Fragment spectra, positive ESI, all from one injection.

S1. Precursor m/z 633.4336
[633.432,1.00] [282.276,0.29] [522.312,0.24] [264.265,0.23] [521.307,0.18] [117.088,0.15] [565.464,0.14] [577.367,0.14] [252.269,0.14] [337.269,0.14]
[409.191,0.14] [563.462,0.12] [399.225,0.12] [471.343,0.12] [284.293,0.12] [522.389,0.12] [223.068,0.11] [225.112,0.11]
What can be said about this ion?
Ion formula probably C35H62NaO8+. Another ion of the same compound would help confirm this. Eluted at 646 s.

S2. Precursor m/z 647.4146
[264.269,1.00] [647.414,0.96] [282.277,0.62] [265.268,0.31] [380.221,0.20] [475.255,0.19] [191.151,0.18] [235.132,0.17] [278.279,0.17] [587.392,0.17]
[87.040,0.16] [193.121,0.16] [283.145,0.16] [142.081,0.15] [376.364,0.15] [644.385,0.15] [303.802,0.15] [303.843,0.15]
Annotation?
Neutral losses: C2H4O2 to 587.392. Eluted at 598 s.

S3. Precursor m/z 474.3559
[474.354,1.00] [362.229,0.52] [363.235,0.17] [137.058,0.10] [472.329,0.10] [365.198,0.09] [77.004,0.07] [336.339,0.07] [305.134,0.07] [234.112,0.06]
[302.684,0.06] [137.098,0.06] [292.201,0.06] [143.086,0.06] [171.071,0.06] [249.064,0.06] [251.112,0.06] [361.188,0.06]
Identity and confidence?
Ion formula probably C29H48NO4+. This scan alone may not settle the call. Eluted at 586 s.

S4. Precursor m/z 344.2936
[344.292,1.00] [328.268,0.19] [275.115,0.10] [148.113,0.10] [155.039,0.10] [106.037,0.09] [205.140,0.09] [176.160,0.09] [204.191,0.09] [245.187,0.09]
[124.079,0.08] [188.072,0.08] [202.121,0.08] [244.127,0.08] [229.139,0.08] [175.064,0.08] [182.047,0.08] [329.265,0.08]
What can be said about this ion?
Ion formula probably C23H38NO+. This scan alone may not settle the call. Eluted at 615 s.

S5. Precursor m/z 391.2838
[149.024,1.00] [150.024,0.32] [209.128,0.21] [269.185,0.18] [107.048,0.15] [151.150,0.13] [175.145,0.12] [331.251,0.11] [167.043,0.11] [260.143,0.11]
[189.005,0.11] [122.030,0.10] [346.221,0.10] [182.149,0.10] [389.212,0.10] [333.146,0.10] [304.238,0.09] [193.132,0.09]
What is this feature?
Ion formula probably C24H39O4+. Some main peaks are unassigned, so the spectrum may be mixed. Eluted at 583 s.

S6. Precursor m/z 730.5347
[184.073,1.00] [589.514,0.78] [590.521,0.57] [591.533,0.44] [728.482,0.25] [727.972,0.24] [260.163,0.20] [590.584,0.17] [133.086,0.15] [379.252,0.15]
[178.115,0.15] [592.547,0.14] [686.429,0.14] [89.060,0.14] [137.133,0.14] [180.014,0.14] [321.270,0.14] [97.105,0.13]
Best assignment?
Ion formula probably C40H77NO8P+. Confidence 0.87. Eluted at 596 s.
Assigned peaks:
- m/z 137.133 C10H17+
- m/z 184.073 C5H15NO4P+
- m/z 260.163 C16H22NO2+
- m/z 591.533 C38H71O4+ (loss of C2H6NO4P)

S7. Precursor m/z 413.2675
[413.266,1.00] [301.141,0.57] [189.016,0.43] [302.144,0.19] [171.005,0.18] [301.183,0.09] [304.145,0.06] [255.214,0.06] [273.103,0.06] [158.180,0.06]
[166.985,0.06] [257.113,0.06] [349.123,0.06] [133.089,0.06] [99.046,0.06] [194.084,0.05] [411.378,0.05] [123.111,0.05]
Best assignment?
[M+Na]+ of C24H38O4; a weak lead is Diisooctyl phthalate, CC(C)CCCCCOC(=O)c1ccccc1C(=O)OCCCCCC(C)C or something close to it. Confidence 0.65. Eluted at 588 s.
Candidates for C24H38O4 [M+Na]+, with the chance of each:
- Diisooctyl phthalate, CC(C)CCCCCOC(=O)c1ccccc1C(=O)OCCCCCC(C)C: 0.32
- Dioctyl Phthalate, CCCCCCCCOC(=O)c1ccccc1C(=O)OCCCCCCCC: 0.20
- CCCCCCC(C)OC(=O)c1ccccc1C(=O)OC(C)CCCCCC: 0.05
- 2-O-(2-ethylhexyl) 1-O-octyl benzene-1,2-dicarboxylate, CCCCCCCCOC(=O)c1ccccc1C(=O)OCC(CC)CCCC: 0.04
- something else: 0.39
Assigned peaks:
- m/z 189.016 C8H6NaO4+
- m/z 257.113 C14H18NaO3+ (loss of C10H20O)
- m/z 301.141 C16H22NaO4+ (loss of C8H16)
- m/z 413.266 C24H38NaO4+ precursor

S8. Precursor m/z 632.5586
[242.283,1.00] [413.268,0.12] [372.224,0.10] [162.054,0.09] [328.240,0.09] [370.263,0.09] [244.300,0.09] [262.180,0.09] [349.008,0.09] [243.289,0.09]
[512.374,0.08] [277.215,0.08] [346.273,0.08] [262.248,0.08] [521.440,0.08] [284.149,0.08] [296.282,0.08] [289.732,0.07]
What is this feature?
Ion formula probably C40H74NO4+. This scan alone may not settle the call. Confidence 0.74. Eluted at 589 s.
Assigned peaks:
- m/z 162.054 C9H8NO2+
- m/z 242.283 C16H36N+
- m/z 262.180 C16H24NO2+
- m/z 277.215 C18H29O2+
- m/z 346.273 C22H36NO2+

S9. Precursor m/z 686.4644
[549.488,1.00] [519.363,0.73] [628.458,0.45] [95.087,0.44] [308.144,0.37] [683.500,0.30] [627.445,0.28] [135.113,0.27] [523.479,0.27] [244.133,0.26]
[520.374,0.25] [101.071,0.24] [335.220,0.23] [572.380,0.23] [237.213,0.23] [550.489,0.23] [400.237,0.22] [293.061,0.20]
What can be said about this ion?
By mass alone: 101.071 C4H9N2O+, 95.087 C7H11+. Eluted at 621 s.

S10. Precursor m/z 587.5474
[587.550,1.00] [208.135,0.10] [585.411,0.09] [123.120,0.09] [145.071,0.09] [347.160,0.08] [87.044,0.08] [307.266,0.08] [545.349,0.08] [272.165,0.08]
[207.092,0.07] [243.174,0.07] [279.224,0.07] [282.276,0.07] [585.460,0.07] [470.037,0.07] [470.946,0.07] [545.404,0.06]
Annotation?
Ion formula probably C36H72N2NaO2+. Another ion of the same compound would help confirm this. Eluted at 632 s.

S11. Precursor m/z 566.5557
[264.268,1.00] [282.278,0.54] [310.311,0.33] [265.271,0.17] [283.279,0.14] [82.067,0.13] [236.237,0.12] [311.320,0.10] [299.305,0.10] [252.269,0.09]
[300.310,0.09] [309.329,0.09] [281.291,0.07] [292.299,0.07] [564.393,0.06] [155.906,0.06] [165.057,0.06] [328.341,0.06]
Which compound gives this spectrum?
Tentatively the lipid Cer 36:1;O2 (C36H71NO3, [M+H]+). This scan alone may not settle the call. Confidence 0.68. Eluted at 661 s.
Assigned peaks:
- m/z 236.237 C16H30N+
- m/z 252.269 C17H34N+
- m/z 264.268 C18H34N+
- m/z 282.278 C18H36NO+
- m/z 292.299 C20H38N+
- m/z 310.311 C20H40NO+

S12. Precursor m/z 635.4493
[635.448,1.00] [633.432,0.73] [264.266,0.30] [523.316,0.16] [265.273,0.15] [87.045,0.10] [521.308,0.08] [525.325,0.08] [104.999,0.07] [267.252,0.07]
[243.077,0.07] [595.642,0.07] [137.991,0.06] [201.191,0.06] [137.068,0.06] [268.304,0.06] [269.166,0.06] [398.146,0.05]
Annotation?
By mass alone: 87.045 C4H7O2+. Eluted at 653 s.

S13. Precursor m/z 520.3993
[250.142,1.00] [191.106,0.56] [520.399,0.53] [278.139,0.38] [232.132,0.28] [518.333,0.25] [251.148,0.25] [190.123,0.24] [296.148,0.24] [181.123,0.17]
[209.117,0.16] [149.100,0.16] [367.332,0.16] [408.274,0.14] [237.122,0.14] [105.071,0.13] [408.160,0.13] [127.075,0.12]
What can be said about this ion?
By mass alone: 105.071 C8H9+. Eluted at 611 s.

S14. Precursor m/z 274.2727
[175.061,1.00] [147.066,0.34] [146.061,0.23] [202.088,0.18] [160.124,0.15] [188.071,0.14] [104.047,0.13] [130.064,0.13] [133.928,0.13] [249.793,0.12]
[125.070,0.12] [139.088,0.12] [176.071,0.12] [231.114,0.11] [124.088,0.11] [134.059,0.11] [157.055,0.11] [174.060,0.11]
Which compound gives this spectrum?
Ion formula probably C16H36NO2+. This scan alone may not settle the call. Some main peaks are unassigned, so the spectrum may be mixed. Eluted at 647 s.

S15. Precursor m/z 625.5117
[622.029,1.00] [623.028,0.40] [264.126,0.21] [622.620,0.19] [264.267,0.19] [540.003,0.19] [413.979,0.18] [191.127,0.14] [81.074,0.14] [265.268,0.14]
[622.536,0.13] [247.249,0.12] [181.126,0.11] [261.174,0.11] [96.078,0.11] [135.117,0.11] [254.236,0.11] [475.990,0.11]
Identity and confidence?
By mass alone: 135.117 C10H15+. Eluted at 620 s.

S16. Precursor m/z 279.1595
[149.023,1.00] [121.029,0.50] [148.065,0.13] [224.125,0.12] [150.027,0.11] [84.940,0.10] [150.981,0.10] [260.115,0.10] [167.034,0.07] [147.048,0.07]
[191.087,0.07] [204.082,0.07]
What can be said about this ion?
C16H23O4+; most likely C16H22O4 as [M+H]+. No structure assigned. Confidence 0.86. Eluted at 587 s.
Candidates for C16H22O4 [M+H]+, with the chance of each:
- Diisobutyl phthalate, CC(C)COC(=O)c1ccccc1C(=O)OCC(C)C: 0.11
- Octyl hydrogen phthalate, CCCCCCCCOC(=O)c1ccccc1C(=O)O: 0.08
- Dibutyl phthalate, CCCCOC(=O)c1ccccc1C(=O)OCCCC: 0.05
- Butyl isobutyl phthalate, CCCCOC(=O)c1ccccc1C(=O)OCC(C)C: 0.04
- something else: 0.72
Assigned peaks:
- m/z 121.029 C7H5O2+ (loss of C9H18O2)
- m/z 149.023 C8H5O3+ (loss of C8H18O)
- m/z 167.034 C8H7O4+ (loss of C8H16)
- m/z 191.087 C15H11+ (loss of CH12O4)

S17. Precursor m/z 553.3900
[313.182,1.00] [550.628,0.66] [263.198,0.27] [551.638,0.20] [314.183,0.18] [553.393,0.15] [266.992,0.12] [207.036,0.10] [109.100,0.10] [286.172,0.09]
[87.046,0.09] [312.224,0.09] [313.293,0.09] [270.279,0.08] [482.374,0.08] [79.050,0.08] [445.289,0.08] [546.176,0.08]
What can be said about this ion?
Ion formula probably C30H58NaO5S+. This scan alone may not settle the call. Confidence 0.69. Eluted at 652 s.
Candidates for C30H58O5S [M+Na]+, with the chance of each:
- Didodecyl 3,3'-sulphinylbispropionate, CCCCCCCCCCCCOC(=O)CC[S+]([O-])CCC(=O)OCCCCCCCCCCCC: 0.24
- something else: 0.76
Assigned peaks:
- m/z 109.100 C8H13+
- m/z 263.198 C15H28NaO2+
- m/z 313.293 C20H41S+
- m/z 553.393 C30H58NaO5S+ precursor

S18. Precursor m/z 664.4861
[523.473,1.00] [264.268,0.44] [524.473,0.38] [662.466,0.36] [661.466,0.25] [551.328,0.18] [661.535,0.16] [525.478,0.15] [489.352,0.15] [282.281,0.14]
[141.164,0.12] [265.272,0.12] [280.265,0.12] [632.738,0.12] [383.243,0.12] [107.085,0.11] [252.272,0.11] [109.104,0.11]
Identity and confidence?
Ion formula probably C35H71NO8P+. This scan alone may not settle the call. Confidence 0.55. Eluted at 636 s.
Assigned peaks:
- m/z 107.085 C8H11+
- m/z 141.164 C10H21+
- m/z 264.268 C18H34N+
- m/z 280.265 C18H34NO+
- m/z 282.281 C18H36NO+
- m/z 523.473 C33H63O4+ (loss of C2H8NO4P)

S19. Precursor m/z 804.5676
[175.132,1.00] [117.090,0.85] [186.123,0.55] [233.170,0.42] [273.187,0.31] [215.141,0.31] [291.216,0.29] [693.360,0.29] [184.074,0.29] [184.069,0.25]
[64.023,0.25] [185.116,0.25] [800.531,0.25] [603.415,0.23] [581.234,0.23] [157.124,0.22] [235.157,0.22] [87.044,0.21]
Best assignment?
By mass alone: 157.124 C9H17O2+, 87.044 C4H7O2+. Eluted at 612 s.

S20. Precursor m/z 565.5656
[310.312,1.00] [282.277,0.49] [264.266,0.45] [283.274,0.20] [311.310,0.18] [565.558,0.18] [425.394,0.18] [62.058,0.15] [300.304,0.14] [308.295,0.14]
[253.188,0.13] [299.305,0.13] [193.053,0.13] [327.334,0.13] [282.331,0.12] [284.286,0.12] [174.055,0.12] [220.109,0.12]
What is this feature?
Ion formula probably C36H73N2O2+. This scan alone may not settle the call. Confidence 0.80. Eluted at 602 s.
Candidates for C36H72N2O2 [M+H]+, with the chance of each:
- N-[2-(hexadecanoylamino)ethyl]octadecanamide, CCCCCCCCCCCCCCCCCC(=O)NCCNC(=O)CCCCCCCCCCCCCCC: 0.14
- N-[4-(hexadecanoylamino)butyl]hexadecanamide, CCCCCCCCCCCCCCCC(=O)NCCCCNC(=O)CCCCCCCCCCCCCCC: 0.06
- something else: 0.80
Assigned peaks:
- m/z 282.277 C18H36NO+
- m/z 283.274 C17H35N2O+
- m/z 299.305 C18H39N2O+
- m/z 308.295 C20H38NO+
- m/z 310.312 C20H40NO+

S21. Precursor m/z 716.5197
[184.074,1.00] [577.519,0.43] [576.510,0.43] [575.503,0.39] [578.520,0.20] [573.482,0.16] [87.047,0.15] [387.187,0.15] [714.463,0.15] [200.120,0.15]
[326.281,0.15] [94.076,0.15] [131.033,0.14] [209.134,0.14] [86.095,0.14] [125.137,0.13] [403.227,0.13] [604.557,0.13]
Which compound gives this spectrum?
Ion formula probably C39H75NO8P+. Confidence 0.71. Eluted at 595 s.
Assigned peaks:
- m/z 131.033 C5H7O4+
- m/z 184.074 C5H15NO4P+
- m/z 209.134 C16H17+
- m/z 403.227 C20H36O6P+
- m/z 575.503 C37H67O4+ (loss of C2H8NO4P)
- m/z 576.510 C33H71NO4P+ (loss of C6H4O4)
- m/z 577.519 C37H69O4+ (loss of C2H6NO4P)

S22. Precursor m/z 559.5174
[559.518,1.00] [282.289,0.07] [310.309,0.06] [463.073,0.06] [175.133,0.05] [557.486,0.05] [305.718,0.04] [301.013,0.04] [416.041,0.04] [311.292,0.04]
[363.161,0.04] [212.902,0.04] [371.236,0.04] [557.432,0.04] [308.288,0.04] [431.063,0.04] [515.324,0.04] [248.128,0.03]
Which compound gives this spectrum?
Ion formula probably C34H68N2NaO2+. Another ion of the same compound would help confirm this. Eluted at 629 s.

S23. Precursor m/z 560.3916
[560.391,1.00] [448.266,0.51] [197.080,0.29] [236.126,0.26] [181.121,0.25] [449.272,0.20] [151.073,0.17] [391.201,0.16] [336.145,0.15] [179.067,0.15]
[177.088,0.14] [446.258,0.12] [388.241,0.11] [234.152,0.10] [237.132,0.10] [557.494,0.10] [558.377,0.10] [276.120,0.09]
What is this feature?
Ion formula probably C31H55NNaO6+. This scan alone may not settle the call. Confidence 0.74. Eluted at 576 s.
Assigned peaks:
- m/z 151.073 C7H12NaO2+
- m/z 177.088 C9H14NaO2+
- m/z 179.067 C8H12NaO3+
- m/z 276.120 C13H19NNaO4+
- m/z 448.266 C23H39NNaO6+ (loss of C8H16)
- m/z 560.391 C31H55NNaO6+ precursor

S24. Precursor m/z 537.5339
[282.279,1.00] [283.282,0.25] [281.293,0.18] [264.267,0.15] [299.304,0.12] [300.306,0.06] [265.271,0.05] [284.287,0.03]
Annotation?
C34H69N2O2+; most likely C34H68N2O2 as [M+H]+. No structure assigned. This scan alone may not settle the call. Confidence 0.73. Eluted at 626 s.
Candidates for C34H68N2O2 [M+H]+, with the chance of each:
- N-[2-(hexadecanoylamino)ethyl]hexadecanamide, CCCCCCCCCCCCCCCC(=O)NCCNC(=O)CCCCCCCCCCCCCCC: 0.15
- something else: 0.85
Assigned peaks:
- m/z 264.267 C18H34N+
- m/z 282.279 C18H36NO+
- m/z 299.304 C18H39N2O+

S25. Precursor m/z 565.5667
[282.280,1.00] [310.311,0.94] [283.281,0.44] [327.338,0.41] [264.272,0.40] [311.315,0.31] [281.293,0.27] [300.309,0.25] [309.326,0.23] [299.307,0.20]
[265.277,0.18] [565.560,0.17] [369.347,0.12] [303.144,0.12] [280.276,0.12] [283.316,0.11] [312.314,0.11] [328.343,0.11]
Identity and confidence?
Ion formula probably C36H73N2O2+. Confidence 0.57. Eluted at 652 s.
Candidates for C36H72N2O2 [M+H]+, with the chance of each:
- N-[2-(hexadecanoylamino)ethyl]octadecanamide, CCCCCCCCCCCCCCCCCC(=O)NCCNC(=O)CCCCCCCCCCCCCCC: 0.29
- N-[4-(hexadecanoylamino)butyl]hexadecanamide, CCCCCCCCCCCCCCCC(=O)NCCCCNC(=O)CCCCCCCCCCCCCCC: 0.10
- something else: 0.61
Assigned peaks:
- m/z 281.293 C18H37N2+
- m/z 282.280 C18H36NO+
- m/z 299.307 C18H39N2O+
- m/z 309.326 C20H41N2+
- m/z 310.311 C20H40NO+
- m/z 327.338 C20H43N2O+
- m/z 369.347 C22H45N2O2+ (loss of C14H28)

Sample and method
Organism listed for the study: Homo sapiens
Instrument: maXis
Study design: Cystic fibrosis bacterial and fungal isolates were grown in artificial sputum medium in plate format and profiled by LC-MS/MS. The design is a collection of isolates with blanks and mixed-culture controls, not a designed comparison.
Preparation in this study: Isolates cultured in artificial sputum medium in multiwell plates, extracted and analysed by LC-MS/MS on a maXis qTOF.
Material: culture
Medium: artificial sputum medium
Project: CF Strains ASM Media
